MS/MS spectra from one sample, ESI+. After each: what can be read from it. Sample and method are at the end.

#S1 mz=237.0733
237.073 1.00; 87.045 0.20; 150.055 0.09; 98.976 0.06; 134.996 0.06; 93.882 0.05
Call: Composition C10H14NaO5+; not identified further. Another ion of the same compound would help confirm this. Retention 0.4 min.

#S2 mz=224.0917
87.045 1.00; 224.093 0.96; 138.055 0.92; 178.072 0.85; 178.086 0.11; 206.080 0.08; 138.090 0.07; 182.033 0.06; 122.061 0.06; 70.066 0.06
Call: Losses from the precursor: CH2O2 to 178.086. C11H14NO4+; most likely C11H13NO4 as [M+H]+. No structure assigned. Confidence 0.82. Retention 0.4 min.

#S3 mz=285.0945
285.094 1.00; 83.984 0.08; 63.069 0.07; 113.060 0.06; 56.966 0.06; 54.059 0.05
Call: Best ion formula, uncertain: C11H18NaO7+. Another ion of the same compound would help confirm this. Retention 0.5 min.

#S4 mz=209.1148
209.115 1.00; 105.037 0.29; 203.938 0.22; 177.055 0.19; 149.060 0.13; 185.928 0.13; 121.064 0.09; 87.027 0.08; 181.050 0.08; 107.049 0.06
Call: Best ion formula, uncertain: C10H18NaO3+. The call may need more than this one scan. Retention 0.6 min.

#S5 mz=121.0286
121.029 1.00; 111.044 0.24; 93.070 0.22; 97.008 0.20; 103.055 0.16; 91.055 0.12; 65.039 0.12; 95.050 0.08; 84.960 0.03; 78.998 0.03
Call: Composition C7H5O2+; not identified further. Retention 1.2 min.

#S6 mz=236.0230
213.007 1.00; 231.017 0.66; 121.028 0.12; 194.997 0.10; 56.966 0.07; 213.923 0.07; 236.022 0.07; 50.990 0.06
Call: Reads as metal adduct ion. Confidence 0.71. Retention 1.2 min.

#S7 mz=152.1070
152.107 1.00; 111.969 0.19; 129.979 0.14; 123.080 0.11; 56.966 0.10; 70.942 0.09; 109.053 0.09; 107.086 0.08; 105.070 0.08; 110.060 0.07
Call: Losses from the precursor: C3H6 to 110.060, CH3NO to 107.086. C9H14NO+; most likely C9H13NO as [M+H]+. No structure assigned. Confidence 0.70. Retention 1.4 min.

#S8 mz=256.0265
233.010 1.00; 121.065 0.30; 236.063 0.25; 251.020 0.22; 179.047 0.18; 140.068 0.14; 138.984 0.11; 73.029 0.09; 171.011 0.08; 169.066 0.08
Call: Fragments with one fitting formula: 121.065 C8H9O+, 73.029 C3H5O2+. Retention 1.7 min.

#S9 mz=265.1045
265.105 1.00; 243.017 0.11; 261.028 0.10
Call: Best ion formula, uncertain: C12H18NaO5+. Another ion of the same compound would help confirm this. Retention 1.8 min.

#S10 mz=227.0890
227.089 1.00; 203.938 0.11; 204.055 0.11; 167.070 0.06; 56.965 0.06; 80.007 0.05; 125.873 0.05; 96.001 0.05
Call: Best ion formula, uncertain: C9H16NaO5+. Another ion of the same compound would help confirm this. Retention 2.1 min.

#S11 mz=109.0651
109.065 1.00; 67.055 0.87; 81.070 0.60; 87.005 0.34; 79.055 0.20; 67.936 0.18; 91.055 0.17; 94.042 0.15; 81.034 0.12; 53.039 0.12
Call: Losses from the precursor: H2O to 91.055, CO to 81.070, CH2O to 79.055, C2H2O to 67.055. C7H9O+; most likely C7H8O as [M+H]+. No structure assigned. Confidence 0.87. Retention 2.3 min.

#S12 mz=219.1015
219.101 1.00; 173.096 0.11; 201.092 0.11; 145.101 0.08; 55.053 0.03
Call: Losses from the precursor: H2O to 201.092, CH2O2 to 173.096, C2H2O3 to 145.101. C13H15O3+; most likely C13H14O3 as [M+H]+. No structure assigned. Confidence 0.81. Retention 2.4 min.

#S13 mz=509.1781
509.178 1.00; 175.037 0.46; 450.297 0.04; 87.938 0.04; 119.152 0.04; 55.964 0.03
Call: Ranked ion formulas (unconfirmed): C26H30NaO9+, score 0.16. Retention 2.6 min.

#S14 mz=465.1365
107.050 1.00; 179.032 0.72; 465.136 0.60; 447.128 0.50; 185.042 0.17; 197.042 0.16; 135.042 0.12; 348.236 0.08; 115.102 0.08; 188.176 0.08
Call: Losses from the precursor: H2O to 447.128. Best ion formula, uncertain: C20H26NaO11+. Confidence 0.51. Retention 2.6 min.

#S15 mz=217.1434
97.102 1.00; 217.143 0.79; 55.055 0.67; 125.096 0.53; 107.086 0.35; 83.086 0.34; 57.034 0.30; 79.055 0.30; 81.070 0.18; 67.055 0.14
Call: Tentatively the lipid MG 8:0;O (C11H22O5, [M+H-H2O]+). Confidence 0.78. Retention 2.7 min.

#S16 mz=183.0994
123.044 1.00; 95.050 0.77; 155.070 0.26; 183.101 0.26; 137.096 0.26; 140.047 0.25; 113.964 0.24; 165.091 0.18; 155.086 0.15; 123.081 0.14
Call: Fragments with one fitting formula: 123.044 C7H7O2+. Retention 2.8 min.

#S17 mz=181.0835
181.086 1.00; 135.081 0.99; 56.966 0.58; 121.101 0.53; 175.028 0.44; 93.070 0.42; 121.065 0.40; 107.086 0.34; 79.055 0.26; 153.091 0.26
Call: No confident match or formula. Retention 2.8 min.

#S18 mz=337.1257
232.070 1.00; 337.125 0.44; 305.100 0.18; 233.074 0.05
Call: Losses from the precursor: CH4O to 305.100. C15H22NaO7+; most likely C15H22O7 as [M+Na]+. No structure assigned. Confidence 0.87. Retention 2.8 min.
Ranked candidates for C15H22O7 [M+Na]+: COc1cc(C=CCO)cc(OC)c1OC(CO)C(O)CO (in silico) (18%) | other (82%)

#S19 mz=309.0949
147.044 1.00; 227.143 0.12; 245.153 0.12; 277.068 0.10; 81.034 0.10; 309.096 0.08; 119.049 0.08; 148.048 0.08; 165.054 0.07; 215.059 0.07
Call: Fragments with one fitting formula: 81.034 C5H5O+. Retention 2.8 min.

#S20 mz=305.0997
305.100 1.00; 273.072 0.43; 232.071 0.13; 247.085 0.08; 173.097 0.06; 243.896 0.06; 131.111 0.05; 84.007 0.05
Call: Best ion formula, uncertain: C14H18NaO6+. This scan alone may not settle the call. Retention 2.8 min.

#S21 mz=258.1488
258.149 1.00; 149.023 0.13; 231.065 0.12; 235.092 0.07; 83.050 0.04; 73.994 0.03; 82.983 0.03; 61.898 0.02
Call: Fragments with one fitting formula: 83.050 C5H7O+. Retention 3.0 min.

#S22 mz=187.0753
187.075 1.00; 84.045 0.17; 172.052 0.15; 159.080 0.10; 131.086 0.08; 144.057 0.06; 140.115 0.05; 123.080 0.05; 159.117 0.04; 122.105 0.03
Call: Losses from the precursor: CO to 159.080. Composition C12H11O2+; not identified further. Confidence 0.97. Retention 3.0 min.
Ranked candidates: 4-ethylnaphthalene-1,2-dione, CCC1=CC(=O)C(=O)c2ccccc21 as [M+H]+ (10%) | 1,8-dimethylfuro[3,2-e][1]benzofuran, Cc1coc2ccc3occ(C)c3c12 as [M+H]+ (6%) | 4-methyl-2,3-dihydrocyclopenta[f][1]benzofuran-5-one, Cc1c2c(cc3c1C(=O)C=C3)OCC2 as [M+H]+ (6%) | 2,2-Dimethyl-2H-chromene-6-carboxylic acid, CC1(C)C=Cc2cc(C(=O)O)ccc2O1 as [M+H-H2O]+ (6%) | other (72%)

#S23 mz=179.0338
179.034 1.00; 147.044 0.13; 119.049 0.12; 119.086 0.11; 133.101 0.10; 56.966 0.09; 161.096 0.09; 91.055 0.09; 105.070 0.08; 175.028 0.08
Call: C9H7O4+; most likely C9H6O4 as [M+H]+. No structure assigned. Retention 3.0 min.

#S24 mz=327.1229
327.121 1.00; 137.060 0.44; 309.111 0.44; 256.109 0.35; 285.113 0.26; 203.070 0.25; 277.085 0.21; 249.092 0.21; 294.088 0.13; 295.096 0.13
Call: Losses from the precursor: C2H2O to 285.113. Retention 3.1 min.

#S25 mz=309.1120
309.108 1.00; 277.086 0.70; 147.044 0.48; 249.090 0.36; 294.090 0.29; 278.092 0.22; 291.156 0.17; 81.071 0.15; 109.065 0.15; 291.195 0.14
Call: Losses from the precursor: CH4O to 277.086. Fragments with one fitting formula: 109.065 C7H9O+, 81.071 C6H9+. Retention 3.1 min.

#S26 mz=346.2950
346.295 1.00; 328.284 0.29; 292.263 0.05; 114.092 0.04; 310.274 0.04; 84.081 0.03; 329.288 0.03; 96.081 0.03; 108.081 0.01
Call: Losses from the precursor: H2O to 328.284, 2 H2O to 310.274, 3 H2O to 292.263. C19H40NO4+; most likely C19H39NO4 as [M+H]+. No structure assigned. Retention 3.2 min.

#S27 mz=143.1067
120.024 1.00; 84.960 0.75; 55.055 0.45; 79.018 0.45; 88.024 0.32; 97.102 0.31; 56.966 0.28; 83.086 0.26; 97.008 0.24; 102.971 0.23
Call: Losses from the precursor: CH2O2 to 97.102, C2H4O2 to 83.086. C8H15O2+; most likely C8H14O2 as [M+H]+. No structure assigned. Much of the strong signal is not assigned to this ion. Retention 3.3 min.

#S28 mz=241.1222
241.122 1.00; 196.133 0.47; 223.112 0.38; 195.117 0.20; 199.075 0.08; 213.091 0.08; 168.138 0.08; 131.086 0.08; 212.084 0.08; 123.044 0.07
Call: Losses from the precursor: H2O to 223.112, C2H4 to 213.091, C3H6 to 199.075, CH2O2 to 195.117. Composition C16H17O2+; not identified further. Confidence 0.96. Retention 3.4 min.

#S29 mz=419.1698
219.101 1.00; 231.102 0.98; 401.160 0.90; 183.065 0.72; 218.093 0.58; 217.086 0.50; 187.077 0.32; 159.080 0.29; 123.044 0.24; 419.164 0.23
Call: Losses from the precursor: H2O to 401.160. C22H27O8+; most likely C22H26O8 as [M+H]+. No structure assigned. Confidence 0.82. Retention 3.6 min.
Ranked candidates for C22H26O8 [M+H]+: syringaresinol, COc1cc(C2OCC3C(c4cc(OC)c(O)c(OC)c4)OCC23)cc(OC)c1O (17%) | COc1cc2c(c(OC)c1O)C1c3c(cc(OC)c(O)c3OC)OCC(C2)C1CO (9%) | COc1cc2c(c(OC)c1O)OCC1Cc3cc(OC)c(O)c(OC)c3C2C1CO (7%) | other (67%)

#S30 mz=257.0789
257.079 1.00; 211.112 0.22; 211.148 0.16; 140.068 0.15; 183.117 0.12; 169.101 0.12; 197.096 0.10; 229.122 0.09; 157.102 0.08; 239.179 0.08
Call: Fragments with one fitting formula: 157.102 C12H13+. Retention 3.6 min.

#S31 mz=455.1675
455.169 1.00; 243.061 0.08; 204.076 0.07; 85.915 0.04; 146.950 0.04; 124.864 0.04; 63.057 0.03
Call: C23H28NaO8+; most likely C23H28O8 as [M+Na]+. No structure assigned. Retention 3.6 min.

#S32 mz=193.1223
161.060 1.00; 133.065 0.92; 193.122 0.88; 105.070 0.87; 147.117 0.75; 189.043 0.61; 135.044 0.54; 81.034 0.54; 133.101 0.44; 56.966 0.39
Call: Losses from the precursor: CH2O2 to 147.117, C2H4O2 to 133.101. Composition C12H17O2+; not identified further. Confidence 0.99. Retention 3.7 min.

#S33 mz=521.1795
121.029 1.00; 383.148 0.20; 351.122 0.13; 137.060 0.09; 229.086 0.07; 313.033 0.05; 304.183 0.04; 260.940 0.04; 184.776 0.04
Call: Ranked ion formulas (unconfirmed): C21H33N2O11S+, score 0.11. Retention 3.7 min.

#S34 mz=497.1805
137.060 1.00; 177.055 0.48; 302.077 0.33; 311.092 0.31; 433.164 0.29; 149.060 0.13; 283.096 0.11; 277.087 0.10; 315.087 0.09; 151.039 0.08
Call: C27H29O9+; most likely C27H28O9 as [M+H]+. No structure assigned. Confidence 0.88. Retention 3.7 min.

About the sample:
Instrument: Q Exactive
Method: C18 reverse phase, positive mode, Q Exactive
Run type: blank
Project: ONR Primary - Stool and Plasma
